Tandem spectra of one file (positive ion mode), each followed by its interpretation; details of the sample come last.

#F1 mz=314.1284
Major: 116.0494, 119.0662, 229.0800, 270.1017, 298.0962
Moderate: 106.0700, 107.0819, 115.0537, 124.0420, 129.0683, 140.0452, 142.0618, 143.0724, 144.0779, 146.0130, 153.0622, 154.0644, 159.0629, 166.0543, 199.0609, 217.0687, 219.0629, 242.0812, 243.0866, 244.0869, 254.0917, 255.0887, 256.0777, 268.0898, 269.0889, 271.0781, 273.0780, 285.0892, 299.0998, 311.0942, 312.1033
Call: Tentatively Angustine, C=Cc1cncc2c(=O)n3c(cc12)-c1[nH]c2ccccc2c1CC3 or a related isomer (C20H15N3O, [M+H]+). Some main peaks are unassigned, so the spectrum may be mixed. Retention time: 1571 s.

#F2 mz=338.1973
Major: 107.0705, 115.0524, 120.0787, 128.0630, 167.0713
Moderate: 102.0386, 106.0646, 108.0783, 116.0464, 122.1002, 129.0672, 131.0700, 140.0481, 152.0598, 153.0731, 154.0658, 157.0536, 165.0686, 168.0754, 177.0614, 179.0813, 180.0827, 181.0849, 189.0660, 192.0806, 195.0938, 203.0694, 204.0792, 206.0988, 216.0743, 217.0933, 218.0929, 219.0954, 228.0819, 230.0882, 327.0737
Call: Small ions: 131.0700 C6H11O3+, 106.0646 C7H8N+. Retention time: 1577 s.

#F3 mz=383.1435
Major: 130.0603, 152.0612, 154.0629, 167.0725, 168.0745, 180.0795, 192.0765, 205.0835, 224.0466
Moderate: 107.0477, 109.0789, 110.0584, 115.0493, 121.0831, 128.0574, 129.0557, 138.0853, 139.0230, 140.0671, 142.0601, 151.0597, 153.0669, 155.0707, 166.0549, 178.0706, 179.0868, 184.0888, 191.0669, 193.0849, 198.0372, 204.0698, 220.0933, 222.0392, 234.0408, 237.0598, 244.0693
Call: The ion at 192.0765 would be the monomer if this is a proton-bound dimer. Small ions: 151.0597 C5H11O5+, 142.0601 C5H8N3O2+, 115.0493 C4H7N2O2+. Retention time: 1581 s.

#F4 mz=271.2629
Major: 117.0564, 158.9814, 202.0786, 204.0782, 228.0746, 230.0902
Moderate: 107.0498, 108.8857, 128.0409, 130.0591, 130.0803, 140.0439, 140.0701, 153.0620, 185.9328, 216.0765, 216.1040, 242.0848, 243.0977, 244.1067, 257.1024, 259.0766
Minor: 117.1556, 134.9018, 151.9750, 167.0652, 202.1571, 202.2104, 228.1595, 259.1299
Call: Composition C17H35O2+; not identified further. A better scan would help confirm this. Some main peaks are unassigned, so the spectrum may be mixed. Retention time: 1575 s.

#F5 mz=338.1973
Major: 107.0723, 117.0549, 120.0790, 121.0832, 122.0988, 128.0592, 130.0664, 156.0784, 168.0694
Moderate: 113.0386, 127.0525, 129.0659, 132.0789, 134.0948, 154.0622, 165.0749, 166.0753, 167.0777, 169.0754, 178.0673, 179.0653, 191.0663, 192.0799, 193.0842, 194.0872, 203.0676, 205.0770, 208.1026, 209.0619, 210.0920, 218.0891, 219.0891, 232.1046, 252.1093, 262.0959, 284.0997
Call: Small ions: 129.0659 C5H9N2O2+, 113.0386 C9H5+. Retention time: 1576 s.

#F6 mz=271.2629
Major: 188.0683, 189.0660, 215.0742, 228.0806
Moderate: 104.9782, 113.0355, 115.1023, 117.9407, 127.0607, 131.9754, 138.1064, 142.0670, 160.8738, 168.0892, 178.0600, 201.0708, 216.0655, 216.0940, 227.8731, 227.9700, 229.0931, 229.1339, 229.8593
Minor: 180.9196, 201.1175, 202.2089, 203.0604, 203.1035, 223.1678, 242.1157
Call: Composition C17H35O2+; not identified further. A better scan would help confirm this. Some main peaks are unassigned, so the spectrum may be mixed. Retention time: 1576 s.

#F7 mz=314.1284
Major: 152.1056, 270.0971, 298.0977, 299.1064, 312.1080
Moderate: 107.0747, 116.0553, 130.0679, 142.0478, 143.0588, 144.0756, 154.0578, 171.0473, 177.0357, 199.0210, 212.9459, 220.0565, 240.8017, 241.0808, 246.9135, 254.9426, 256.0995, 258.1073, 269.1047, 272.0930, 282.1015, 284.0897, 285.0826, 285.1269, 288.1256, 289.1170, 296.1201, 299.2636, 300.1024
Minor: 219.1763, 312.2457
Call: Precursor loses CH4O to 282.1015, CH3NO to 269.1047. Retention time: 1571 s.

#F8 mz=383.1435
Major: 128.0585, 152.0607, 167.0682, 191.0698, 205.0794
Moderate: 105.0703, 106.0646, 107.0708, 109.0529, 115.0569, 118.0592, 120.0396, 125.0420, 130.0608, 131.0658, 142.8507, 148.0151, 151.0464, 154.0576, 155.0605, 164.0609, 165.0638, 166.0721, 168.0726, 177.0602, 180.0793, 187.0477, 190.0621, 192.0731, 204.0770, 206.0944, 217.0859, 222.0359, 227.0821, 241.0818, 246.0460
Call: Small ions: 166.0721 C6H8N5O+, 106.0646 C7H8N+. Retention time: 1582 s.

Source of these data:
Organism: Mostuea brunonis
Mass spectrometer: Agilent 6530 QTOF
Preparation in this study: Stem alkaloid extract analysed on an Agilent 6530 QTOF.
Study design: Alkaloid extract of Mostuea brunonis stems was profiled by LC-MS to characterize its alkaloids, including sarpagane-type.
Method: Agilent 6530 QTOF
Material: stem
Extract: alkaloid extract
Dataset: Mostuea brunonis stem alkaloid extract
Accession: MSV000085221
